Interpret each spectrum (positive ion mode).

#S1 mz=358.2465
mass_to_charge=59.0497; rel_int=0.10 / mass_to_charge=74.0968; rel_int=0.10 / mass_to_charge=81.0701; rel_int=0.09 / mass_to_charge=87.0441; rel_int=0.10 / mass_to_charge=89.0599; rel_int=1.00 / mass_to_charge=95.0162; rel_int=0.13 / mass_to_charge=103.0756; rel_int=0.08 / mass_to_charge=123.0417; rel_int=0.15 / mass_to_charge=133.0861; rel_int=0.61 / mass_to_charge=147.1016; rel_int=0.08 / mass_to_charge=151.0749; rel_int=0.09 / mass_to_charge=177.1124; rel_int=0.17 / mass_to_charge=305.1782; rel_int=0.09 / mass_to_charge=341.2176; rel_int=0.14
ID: Fragments with one fitting formula: 103.0756 C5H11O2+, 89.0599 C4H9O2+, 87.0441 C4H7O2+, 81.0701 C6H9+, 74.0968 C4H12N+, 59.0497 C3H7O+. tR 2.3 min.

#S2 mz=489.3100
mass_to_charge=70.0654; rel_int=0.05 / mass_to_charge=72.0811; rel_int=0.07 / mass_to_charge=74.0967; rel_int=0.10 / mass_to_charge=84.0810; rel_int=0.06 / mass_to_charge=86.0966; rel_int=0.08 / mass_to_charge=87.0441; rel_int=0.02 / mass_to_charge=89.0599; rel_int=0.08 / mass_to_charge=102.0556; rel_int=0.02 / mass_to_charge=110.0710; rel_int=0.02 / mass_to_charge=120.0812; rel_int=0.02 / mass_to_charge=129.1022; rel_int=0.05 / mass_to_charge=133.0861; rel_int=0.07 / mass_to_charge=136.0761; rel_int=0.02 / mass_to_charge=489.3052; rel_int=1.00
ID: Fragments with one fitting formula: 136.0761 C8H10NO+, 120.0812 C8H10N+, 110.0710 C5H8N3+, 102.0556 C4H8NO2+, 89.0599 C4H9O2+, 87.0441 C4H7O2+, 86.0966 C5H12N+, 84.0810 C5H10N+, 74.0967 C4H12N+, 72.0811 C4H10N+, 70.0654 C4H8N+. tR 2.3 min.

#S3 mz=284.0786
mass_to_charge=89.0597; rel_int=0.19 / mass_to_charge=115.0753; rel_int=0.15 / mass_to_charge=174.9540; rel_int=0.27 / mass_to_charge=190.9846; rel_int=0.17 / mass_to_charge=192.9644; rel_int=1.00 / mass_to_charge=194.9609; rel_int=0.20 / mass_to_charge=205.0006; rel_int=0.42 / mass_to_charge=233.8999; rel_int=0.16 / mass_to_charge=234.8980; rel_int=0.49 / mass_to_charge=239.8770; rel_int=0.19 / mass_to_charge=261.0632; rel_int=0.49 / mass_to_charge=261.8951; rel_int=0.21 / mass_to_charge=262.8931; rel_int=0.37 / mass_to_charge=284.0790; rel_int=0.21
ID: Fragments with one fitting formula: 89.0597 C4H9O2+. tR 2.3 min.

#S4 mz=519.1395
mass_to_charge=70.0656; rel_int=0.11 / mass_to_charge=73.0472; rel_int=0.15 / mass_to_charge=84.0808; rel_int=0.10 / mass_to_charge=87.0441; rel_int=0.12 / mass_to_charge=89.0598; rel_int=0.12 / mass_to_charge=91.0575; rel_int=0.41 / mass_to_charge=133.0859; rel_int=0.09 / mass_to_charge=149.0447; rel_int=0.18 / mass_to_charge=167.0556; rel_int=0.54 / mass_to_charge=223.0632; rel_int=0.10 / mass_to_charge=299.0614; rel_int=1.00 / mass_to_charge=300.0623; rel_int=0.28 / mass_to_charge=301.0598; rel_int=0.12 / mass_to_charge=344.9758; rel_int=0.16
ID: Reads as siloxane background ion. (p = 0.95). tR 2.3 min.

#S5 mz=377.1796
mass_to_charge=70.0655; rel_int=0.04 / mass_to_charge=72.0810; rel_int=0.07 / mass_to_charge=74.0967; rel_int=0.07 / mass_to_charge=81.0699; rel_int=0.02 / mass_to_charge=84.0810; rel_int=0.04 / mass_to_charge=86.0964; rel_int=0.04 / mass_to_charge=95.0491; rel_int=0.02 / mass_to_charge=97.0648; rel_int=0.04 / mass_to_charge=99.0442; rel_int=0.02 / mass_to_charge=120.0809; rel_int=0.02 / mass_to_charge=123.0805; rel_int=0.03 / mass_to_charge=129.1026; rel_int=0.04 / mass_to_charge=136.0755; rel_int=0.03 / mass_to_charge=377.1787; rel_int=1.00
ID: Fragments with one fitting formula: 129.1026 C6H13N2O+, 120.0809 C8H10N+, 86.0964 C5H12N+, 84.0810 C5H10N+, 81.0699 C6H9+, 74.0967 C4H12N+, 72.0810 C4H10N+, 70.0655 C4H8N+. tR 2.3 min.

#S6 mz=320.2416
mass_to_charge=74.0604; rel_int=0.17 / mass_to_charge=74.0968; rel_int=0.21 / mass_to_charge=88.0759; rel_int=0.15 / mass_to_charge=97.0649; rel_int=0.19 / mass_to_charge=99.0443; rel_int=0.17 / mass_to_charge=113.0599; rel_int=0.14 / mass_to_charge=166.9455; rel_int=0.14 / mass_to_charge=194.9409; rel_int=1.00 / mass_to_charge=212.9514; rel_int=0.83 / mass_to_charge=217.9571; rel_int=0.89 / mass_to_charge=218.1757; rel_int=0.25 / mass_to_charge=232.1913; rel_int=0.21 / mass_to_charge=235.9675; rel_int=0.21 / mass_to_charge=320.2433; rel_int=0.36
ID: Fragments with one fitting formula: 99.0443 C5H7O2+, 88.0759 C4H10NO+, 74.0968 C4H12N+, 74.0604 C3H8NO+. tR 2.3 min.

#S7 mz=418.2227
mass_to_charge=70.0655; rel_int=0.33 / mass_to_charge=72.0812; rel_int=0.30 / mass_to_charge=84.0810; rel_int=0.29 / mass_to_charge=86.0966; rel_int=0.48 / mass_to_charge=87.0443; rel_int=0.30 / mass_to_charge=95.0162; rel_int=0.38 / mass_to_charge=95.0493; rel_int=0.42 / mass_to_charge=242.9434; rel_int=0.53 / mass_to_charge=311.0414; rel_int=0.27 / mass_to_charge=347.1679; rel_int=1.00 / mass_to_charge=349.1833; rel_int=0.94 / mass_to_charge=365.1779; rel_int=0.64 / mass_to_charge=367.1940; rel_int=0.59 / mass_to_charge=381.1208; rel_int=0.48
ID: Fragments with one fitting formula: 87.0443 C4H7O2+, 86.0966 C5H12N+, 84.0810 C5H10N+, 72.0812 C4H10N+, 70.0655 C4H8N+. tR 2.3 min.

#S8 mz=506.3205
mass_to_charge=70.0656; rel_int=0.25 / mass_to_charge=72.0811; rel_int=0.21 / mass_to_charge=73.0288; rel_int=0.09; id=C3H5O2+ / mass_to_charge=84.0444; rel_int=0.10 / mass_to_charge=84.0810; rel_int=0.18 / mass_to_charge=86.0965; rel_int=0.30 / mass_to_charge=87.0441; rel_int=0.45; id=C4H7O2+ / mass_to_charge=89.0599; rel_int=1.00; id=C4H9O2+ / mass_to_charge=101.0597; rel_int=0.11; id=C5H9O2+ / mass_to_charge=103.0391; rel_int=0.24; id=C4H7O3+ / mass_to_charge=129.1025; rel_int=0.27 / mass_to_charge=133.0859; rel_int=0.65; id=C6H13O3+ / mass_to_charge=177.1121; rel_int=0.09; id=C8H17O4+ / mass_to_charge=443.1519; rel_int=0.10
ID: Ion formula probably C21H48NO12+. (p = 0.68). tR 2.3 min.

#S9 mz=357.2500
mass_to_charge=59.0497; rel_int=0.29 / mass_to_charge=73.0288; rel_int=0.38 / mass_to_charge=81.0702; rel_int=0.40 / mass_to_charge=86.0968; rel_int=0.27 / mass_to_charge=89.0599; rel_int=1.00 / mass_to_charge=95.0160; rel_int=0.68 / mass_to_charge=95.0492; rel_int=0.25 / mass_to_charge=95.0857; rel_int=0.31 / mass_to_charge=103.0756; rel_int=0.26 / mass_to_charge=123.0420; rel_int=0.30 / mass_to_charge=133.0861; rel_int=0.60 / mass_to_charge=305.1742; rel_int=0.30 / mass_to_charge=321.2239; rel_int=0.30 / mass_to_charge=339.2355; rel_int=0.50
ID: Fragments with one fitting formula: 103.0756 C5H11O2+, 95.0857 C7H11+, 89.0599 C4H9O2+, 86.0968 C5H12N+, 81.0702 C6H9+, 73.0288 C3H5O2+, 59.0497 C3H7O+. tR 2.3 min.

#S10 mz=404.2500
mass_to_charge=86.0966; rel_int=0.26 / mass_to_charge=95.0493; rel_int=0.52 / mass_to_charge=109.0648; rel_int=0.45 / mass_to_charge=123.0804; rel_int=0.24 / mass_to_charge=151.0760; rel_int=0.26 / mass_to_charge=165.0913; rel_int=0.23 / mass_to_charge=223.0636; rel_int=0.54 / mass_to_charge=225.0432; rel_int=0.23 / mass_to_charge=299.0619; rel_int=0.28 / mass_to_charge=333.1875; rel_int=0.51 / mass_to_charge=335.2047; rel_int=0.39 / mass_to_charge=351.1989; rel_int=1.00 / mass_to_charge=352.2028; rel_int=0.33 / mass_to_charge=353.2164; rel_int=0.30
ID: Fragments with one fitting formula: 86.0966 C5H12N+. tR 2.3 min.

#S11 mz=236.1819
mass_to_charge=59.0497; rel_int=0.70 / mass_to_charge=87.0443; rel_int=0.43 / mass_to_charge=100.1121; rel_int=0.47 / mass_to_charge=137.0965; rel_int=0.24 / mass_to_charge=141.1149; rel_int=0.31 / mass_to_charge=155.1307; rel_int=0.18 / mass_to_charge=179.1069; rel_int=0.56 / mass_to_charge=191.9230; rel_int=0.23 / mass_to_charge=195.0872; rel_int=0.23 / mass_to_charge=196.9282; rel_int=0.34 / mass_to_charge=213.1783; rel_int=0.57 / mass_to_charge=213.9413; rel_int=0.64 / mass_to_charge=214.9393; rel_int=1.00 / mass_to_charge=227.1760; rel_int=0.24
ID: No annotation. tR 2.4 min.

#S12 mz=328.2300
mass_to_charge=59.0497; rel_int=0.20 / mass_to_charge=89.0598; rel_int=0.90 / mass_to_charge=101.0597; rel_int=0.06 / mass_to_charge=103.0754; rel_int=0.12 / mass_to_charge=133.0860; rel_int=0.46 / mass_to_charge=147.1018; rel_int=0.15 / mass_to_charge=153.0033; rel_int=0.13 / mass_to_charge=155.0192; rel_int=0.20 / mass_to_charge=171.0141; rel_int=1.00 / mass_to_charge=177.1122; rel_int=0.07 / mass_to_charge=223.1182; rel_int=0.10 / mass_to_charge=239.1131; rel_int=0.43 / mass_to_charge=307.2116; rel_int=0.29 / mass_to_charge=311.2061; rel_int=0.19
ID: Fragments with one fitting formula: 89.0598 C4H9O2+, 59.0497 C3H7O+. tR 2.4 min.

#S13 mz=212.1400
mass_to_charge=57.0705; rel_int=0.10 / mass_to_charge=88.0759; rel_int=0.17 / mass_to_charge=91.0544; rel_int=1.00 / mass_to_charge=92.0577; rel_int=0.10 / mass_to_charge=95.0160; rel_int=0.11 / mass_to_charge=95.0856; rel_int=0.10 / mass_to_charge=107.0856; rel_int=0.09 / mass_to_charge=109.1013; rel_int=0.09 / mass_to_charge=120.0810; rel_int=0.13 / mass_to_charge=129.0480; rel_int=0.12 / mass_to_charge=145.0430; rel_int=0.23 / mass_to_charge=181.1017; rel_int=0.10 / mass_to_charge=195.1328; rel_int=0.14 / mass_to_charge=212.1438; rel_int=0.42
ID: Fragments with one fitting formula: 120.0810 C8H10N+, 109.1013 C8H13+, 107.0856 C8H11+, 95.0856 C7H11+, 91.0544 C7H7+, 88.0759 C4H10NO+, 57.0705 C4H9+. tR 2.4 min.

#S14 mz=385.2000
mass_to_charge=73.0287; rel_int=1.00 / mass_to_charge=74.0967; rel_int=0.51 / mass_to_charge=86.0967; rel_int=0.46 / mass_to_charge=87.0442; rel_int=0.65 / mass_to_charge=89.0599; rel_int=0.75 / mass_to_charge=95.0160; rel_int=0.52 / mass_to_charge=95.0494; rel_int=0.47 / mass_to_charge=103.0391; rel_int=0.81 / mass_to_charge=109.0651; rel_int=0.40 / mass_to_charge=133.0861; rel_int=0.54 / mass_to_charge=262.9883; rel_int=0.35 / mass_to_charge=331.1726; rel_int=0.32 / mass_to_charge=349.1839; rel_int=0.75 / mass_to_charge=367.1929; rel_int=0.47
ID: Fragments with one fitting formula: 109.0651 C7H9O+, 103.0391 C4H7O3+, 89.0599 C4H9O2+, 87.0442 C4H7O2+, 86.0967 C5H12N+, 74.0967 C4H12N+, 73.0287 C3H5O2+. tR 2.4 min.

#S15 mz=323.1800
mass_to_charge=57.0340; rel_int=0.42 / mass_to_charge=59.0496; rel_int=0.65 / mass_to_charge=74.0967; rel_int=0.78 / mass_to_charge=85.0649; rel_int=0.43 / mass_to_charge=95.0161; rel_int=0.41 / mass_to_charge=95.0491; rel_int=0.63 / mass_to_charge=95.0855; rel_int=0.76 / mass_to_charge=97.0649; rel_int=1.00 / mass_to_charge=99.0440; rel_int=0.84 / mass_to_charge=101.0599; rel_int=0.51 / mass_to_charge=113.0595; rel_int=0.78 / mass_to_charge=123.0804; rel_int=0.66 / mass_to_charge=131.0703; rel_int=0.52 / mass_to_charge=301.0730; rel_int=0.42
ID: Fragments with one fitting formula: 95.0855 C7H11+, 74.0967 C4H12N+, 59.0496 C3H7O+, 57.0340 C3H5O+. Candidate ion formulas, none certain: C13H27N2O7+ (87% of fragment height). tR 2.4 min.

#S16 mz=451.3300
mass_to_charge=98.0964; rel_int=0.33; id=C6H12N+ / mass_to_charge=100.1122; rel_int=0.22; id=C6H14N+ / mass_to_charge=111.0442; rel_int=0.13; id=C6H7O2+ / mass_to_charge=128.0707; rel_int=0.20; id=C6H10NO2+ / mass_to_charge=182.1539; rel_int=0.16; id=C11H20NO+ / mass_to_charge=209.1648; rel_int=0.20; id=C12H21N2O+ / mass_to_charge=210.1490; rel_int=1.00; id=C12H20NO2+ / mass_to_charge=211.1522; rel_int=0.12 / mass_to_charge=227.1756; rel_int=0.16; id=C12H23N2O2+ / mass_to_charge=290.1231; rel_int=0.42 / mass_to_charge=337.2120; rel_int=0.36; id=C18H29N2O4+ loss of C6H14N2 / mass_to_charge=354.2390; rel_int=0.76; id=C18H32N3O4+ loss of C6H11N / mass_to_charge=355.2428; rel_int=0.18 / mass_to_charge=451.3268; rel_int=0.20; id=precursor
ID: Likely formula C24H42N4O4 ([M+H]+, ion C24H43N4O4+). Class: Lactams. (p = 0.81). tR 2.4 min.
Structure candidates for C24H42N4O4 [M+H]+, most likely first: O=C1CCCCC(=O)NCCCCCCNC(=O)CCCCC(=O)NCCCCC=CN1 (in silico) 0.15 | other 0.85

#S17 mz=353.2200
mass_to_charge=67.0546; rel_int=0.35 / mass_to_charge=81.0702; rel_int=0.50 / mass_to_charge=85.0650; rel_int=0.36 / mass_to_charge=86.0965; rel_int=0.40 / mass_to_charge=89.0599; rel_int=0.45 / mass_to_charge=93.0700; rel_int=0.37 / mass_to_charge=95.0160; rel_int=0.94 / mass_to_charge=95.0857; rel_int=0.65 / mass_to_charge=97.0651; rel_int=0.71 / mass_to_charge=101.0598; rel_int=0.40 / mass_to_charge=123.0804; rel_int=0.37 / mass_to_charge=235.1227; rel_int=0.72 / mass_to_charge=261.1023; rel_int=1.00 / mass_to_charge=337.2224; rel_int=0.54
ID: Fragments with one fitting formula: 97.0651 C6H9O+, 95.0857 C7H11+, 93.0700 C7H9+, 89.0599 C4H9O2+, 86.0965 C5H12N+, 81.0702 C6H9+, 67.0546 C5H7+. tR 2.4 min.

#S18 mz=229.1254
mass_to_charge=67.0547; rel_int=0.26; id=C5H7+ loss of C7H14O2S / mass_to_charge=77.0056; rel_int=0.21; id=C2H5OS+ loss of C10H16O / mass_to_charge=81.0702; rel_int=0.28; id=C6H9+ loss of C6H12O2S / mass_to_charge=93.0701; rel_int=0.24; id=C7H9+ loss of C5H12O2S / mass_to_charge=95.0160; rel_int=1.00; id=C2H7O2S+ loss of C10H14 / mass_to_charge=95.0857; rel_int=0.31; id=C7H11+ loss of C5H10O2S / mass_to_charge=107.0857; rel_int=0.23; id=C8H11+ loss of C4H10O2S / mass_to_charge=109.1014; rel_int=0.42; id=C8H13+ loss of C4H8O2S / mass_to_charge=115.0754; rel_int=0.19; id=C6H11O2+ loss of C6H10S / mass_to_charge=123.0806; rel_int=0.21; id=C8H11O+ loss of C4H10OS / mass_to_charge=195.1382; rel_int=0.22; id=C12H19O2+ loss of H2S / mass_to_charge=207.9726; rel_int=0.22 / mass_to_charge=211.1146; rel_int=0.20; id=C12H19OS+ loss of H2O / mass_to_charge=229.1255; rel_int=0.72; id=precursor
ID: Likely formula C12H20O2S ([M+H]+, ion C12H21O2S+). (p = 0.77). tR 2.4 min.
Structure candidates for C12H20O2S [M+H]+, most likely first: Menthone-8-thioacetate, (1S,4S)-, CC(=O)SC(C)(C)C1CCC(C)CC1=O 0.09 | 3,7-dimethylocta-2,6-dienyl 2-sulfanylacetate, CC(C)=CCCC(C)=CCOC(=O)CS 0.03 | other 0.88

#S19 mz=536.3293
mass_to_charge=73.0288; rel_int=0.05; id=C3H5O2+ / mass_to_charge=87.0442; rel_int=1.00; id=C4H7O2+ / mass_to_charge=89.0599; rel_int=0.33; id=C4H9O2+ / mass_to_charge=91.0575; rel_int=0.14 / mass_to_charge=95.0491; rel_int=0.05; id=C6H7O+ / mass_to_charge=113.0597; rel_int=0.19; id=C6H9O2+ / mass_to_charge=131.0705; rel_int=0.11; id=C6H11O3+ / mass_to_charge=133.0861; rel_int=0.20; id=C6H13O3+ / mass_to_charge=149.0457; rel_int=0.07 / mass_to_charge=167.0557; rel_int=0.24; id=C5H11O6+ / mass_to_charge=177.1127; rel_int=0.05; id=C8H17O4+ / mass_to_charge=299.0616; rel_int=0.48 / mass_to_charge=300.0621; rel_int=0.14 / mass_to_charge=301.0589; rel_int=0.05
ID: Likely formula C22H46O13 ([M+NH4]+, ion C22H50NO13+). (p = 0.78). tR 2.4 min.

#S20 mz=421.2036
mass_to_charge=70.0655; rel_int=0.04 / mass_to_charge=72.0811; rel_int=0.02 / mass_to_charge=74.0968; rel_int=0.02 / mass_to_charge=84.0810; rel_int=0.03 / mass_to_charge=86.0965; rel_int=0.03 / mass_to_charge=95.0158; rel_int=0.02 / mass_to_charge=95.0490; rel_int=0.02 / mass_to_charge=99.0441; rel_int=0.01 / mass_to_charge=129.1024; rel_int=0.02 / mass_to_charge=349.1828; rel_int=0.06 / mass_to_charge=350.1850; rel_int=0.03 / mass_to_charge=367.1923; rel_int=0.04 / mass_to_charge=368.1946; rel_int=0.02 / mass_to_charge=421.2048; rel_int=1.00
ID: Fragments with one fitting formula: 86.0965 C5H12N+, 84.0810 C5H10N+, 74.0968 C4H12N+, 72.0811 C4H10N+, 70.0655 C4H8N+. tR 2.4 min.

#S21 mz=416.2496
mass_to_charge=73.0288; rel_int=0.93; id=C3H5O2+ / mass_to_charge=87.0443; rel_int=0.04; id=C4H7O2+ / mass_to_charge=89.0598; rel_int=1.00; id=C4H9O2+ / mass_to_charge=90.0632; rel_int=0.05 / mass_to_charge=133.0860; rel_int=0.67; id=C6H13O3+ / mass_to_charge=134.0893; rel_int=0.05 / mass_to_charge=177.1123; rel_int=0.18; id=C8H17O4+ / mass_to_charge=205.1072; rel_int=0.08; id=C9H17O5+ / mass_to_charge=371.2282; rel_int=0.19; id=C16H35O9+ loss of CH3NO / mass_to_charge=372.2314; rel_int=0.04 / mass_to_charge=399.2227; rel_int=0.07; id=C17H35O10+ loss of NH3
ID: Likely formula C17H34O10 ([M+NH4]+, ion C17H38NO10+). (p = 0.89). tR 2.4 min.
Structure candidates for C17H34O10 [M+NH4]+, most likely first: O=COCCOCCOCCOCCOCCOCCOCCOCCO (in silico) 0.21 | other 0.79

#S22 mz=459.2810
mass_to_charge=70.0655; rel_int=0.05 / mass_to_charge=73.0287; rel_int=0.09; id=C3H5O2+ / mass_to_charge=74.0968; rel_int=0.06 / mass_to_charge=86.0968; rel_int=0.06 / mass_to_charge=87.0443; rel_int=0.10; id=C4H7O2+ / mass_to_charge=89.0598; rel_int=1.00; id=C4H9O2+ / mass_to_charge=90.0632; rel_int=0.05 / mass_to_charge=99.0442; rel_int=0.07; id=C5H7O2+ / mass_to_charge=129.1023; rel_int=0.04 / mass_to_charge=133.0860; rel_int=0.53; id=C6H13O3+ / mass_to_charge=177.1125; rel_int=0.12; id=C8H17O4+ / mass_to_charge=242.9440; rel_int=0.04 / mass_to_charge=381.1220; rel_int=0.04
ID: [M+H]+ of C20H42O11, probably decaethylene glycol, OCCOCCOCCOCCOCCOCCOCCOCCOCCOCCO. Class: Organooxygen compounds. (p = 0.89). tR 2.4 min.
Structure candidates for C20H42O11 [M+H]+, most likely first: decaethylene glycol, OCCOCCOCCOCCOCCOCCOCCOCCOCCOCCO 0.89 | other 0.11

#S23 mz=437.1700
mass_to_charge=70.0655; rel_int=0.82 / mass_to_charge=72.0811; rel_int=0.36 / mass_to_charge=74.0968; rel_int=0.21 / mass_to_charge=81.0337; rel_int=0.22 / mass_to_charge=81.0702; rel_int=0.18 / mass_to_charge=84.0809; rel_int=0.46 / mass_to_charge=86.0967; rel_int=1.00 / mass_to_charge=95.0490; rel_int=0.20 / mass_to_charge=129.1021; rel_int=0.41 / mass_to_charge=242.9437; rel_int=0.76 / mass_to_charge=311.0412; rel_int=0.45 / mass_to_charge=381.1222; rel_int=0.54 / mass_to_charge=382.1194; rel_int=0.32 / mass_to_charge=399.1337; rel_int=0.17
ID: Fragments with one fitting formula: 86.0967 C5H12N+, 84.0809 C5H10N+, 81.0702 C6H9+, 74.0968 C4H12N+, 72.0811 C4H10N+, 70.0655 C4H8N+. tR 2.4 min.

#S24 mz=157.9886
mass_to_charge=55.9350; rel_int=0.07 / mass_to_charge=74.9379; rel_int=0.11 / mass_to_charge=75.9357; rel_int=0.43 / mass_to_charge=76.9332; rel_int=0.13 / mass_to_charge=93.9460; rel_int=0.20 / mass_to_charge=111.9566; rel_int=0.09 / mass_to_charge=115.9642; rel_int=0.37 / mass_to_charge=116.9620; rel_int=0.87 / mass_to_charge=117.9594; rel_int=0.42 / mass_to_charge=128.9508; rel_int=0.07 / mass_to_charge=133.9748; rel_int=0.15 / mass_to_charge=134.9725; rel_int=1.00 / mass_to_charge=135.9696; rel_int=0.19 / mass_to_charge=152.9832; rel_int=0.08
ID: Reads as inorganic or metal-containing ion. (p = 0.80). tR 2.4 min.

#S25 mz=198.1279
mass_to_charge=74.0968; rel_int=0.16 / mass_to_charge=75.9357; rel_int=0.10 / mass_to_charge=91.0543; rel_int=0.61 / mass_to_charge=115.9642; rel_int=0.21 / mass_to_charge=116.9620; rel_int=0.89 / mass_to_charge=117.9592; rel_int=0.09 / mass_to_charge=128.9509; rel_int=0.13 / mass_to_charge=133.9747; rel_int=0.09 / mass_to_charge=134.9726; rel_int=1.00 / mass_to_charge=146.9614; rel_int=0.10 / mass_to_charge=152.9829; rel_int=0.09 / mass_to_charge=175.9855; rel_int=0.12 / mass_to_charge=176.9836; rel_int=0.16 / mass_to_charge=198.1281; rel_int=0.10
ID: Ion formula probably C14H16N+. Some main peaks are unassigned, so the spectrum may be mixed. tR 2.4 min.

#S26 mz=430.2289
mass_to_charge=70.0655; rel_int=0.08 / mass_to_charge=72.0811; rel_int=0.09 / mass_to_charge=73.0287; rel_int=1.00; id=C3H5O2+ / mass_to_charge=74.0967; rel_int=0.08 / mass_to_charge=86.0966; rel_int=0.14 / mass_to_charge=87.0442; rel_int=0.37; id=C4H7O2+ / mass_to_charge=89.0598; rel_int=0.68; id=C4H9O2+ / mass_to_charge=103.0391; rel_int=0.86; id=C4H7O3+ / mass_to_charge=131.0704; rel_int=0.12; id=C6H11O3+ / mass_to_charge=133.0860; rel_int=0.54; id=C6H13O3+ / mass_to_charge=147.0651; rel_int=0.10; id=C6H11O4+ / mass_to_charge=175.0967; rel_int=0.08; id=C8H15O4+ / mass_to_charge=177.1120; rel_int=0.19; id=C8H17O4+ / mass_to_charge=385.2077; rel_int=0.13; id=C16H33O10+ loss of CH3NO
ID: Likely formula C17H32O11 ([M+NH4]+, ion C17H36NO11+). (p = 0.71). tR 2.5 min.
Structure candidates for C17H32O11 [M+NH4]+, most likely first: O=COCCOCCOCCOCCOCCOCCOCCOCC(=O)O (in silico) 0.09 | COC(=O)COCCOCCOCCOCCOCCOCCOCC(=O)O 0.04 | other 0.87

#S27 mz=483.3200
mass_to_charge=70.0655; rel_int=0.15; id=C4H8N+ / mass_to_charge=86.0966; rel_int=0.16; id=C5H12N+ / mass_to_charge=100.1122; rel_int=0.17; id=C6H14N+ / mass_to_charge=112.0758; rel_int=0.16; id=C6H10NO+ / mass_to_charge=128.0707; rel_int=0.16; id=C6H10NO2+ / mass_to_charge=182.1541; rel_int=0.21; id=C11H20NO+ / mass_to_charge=210.1491; rel_int=1.00; id=C12H20NO2+ / mass_to_charge=240.1230; rel_int=0.38; id=C12H18NO4+ / mass_to_charge=244.2025; rel_int=0.17; id=C12H26N3O2+ / mass_to_charge=337.2113; rel_int=0.21; id=C18H29N2O4+ loss of C6H14N2O2 / mass_to_charge=356.2549; rel_int=0.16; id=C18H34N3O4+ loss of C6H9NO2 / mass_to_charge=466.2902; rel_int=0.30; id=C24H40N3O6+ loss of NH3 / mass_to_charge=467.3266; rel_int=0.20 / mass_to_charge=483.3183; rel_int=0.45; id=precursor
ID: Likely formula C24H42N4O6 ([M+H]+, ion C24H43N4O6+). (p = 0.71). tR 2.5 min.

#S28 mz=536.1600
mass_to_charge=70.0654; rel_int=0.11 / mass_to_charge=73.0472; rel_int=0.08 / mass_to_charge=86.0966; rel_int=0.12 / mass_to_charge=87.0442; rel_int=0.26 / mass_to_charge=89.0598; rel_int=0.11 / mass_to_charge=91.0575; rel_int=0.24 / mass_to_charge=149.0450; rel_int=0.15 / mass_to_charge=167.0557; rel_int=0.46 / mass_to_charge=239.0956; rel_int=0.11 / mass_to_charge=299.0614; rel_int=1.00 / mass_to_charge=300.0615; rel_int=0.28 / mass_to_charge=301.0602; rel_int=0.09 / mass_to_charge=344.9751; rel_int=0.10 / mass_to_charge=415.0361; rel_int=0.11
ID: Reads as siloxane background ion. (p = 0.95). tR 2.5 min.

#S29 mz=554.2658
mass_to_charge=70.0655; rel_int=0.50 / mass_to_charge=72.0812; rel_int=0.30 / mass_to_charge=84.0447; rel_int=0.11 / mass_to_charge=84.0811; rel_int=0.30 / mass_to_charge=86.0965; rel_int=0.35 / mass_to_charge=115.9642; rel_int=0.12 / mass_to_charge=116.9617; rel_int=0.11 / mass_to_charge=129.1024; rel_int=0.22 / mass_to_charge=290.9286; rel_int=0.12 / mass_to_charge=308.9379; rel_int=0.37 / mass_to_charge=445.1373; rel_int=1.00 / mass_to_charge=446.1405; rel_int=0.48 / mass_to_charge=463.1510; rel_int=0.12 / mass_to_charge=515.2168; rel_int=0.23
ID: Fragments with one fitting formula: 86.0965 C5H12N+, 84.0811 C5H10N+, 84.0447 C4H6NO+, 72.0812 C4H10N+, 70.0655 C4H8N+. tR 2.5 min.

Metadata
MS platform: Q Exactive
Preparation in this study: Thermo Vanquish UHPLC coupled to Q Exactive, data-dependent acquisition, positive ionisation mode.
Method: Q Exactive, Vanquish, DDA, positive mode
Dataset: cyclic peptide 94NPD2 - positive mode
Tags: gnps
